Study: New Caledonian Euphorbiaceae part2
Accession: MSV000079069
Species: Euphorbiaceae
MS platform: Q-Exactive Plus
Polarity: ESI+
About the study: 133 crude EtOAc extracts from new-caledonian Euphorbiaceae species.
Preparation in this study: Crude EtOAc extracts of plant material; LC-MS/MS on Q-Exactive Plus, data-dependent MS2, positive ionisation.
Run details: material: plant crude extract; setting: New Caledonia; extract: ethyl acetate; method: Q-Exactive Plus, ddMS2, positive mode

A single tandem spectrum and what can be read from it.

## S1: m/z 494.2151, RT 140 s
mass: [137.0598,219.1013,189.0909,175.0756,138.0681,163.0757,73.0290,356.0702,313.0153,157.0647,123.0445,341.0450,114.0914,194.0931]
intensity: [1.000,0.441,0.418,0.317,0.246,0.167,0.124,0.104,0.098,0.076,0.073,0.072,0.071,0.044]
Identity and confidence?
Low-mass fragments fit 157.0647 C11H9O+, 123.0445 C7H7O2+, 114.0914 C6H12NO+, 73.0290 C3H5O2+. Formula: undetermined. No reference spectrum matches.
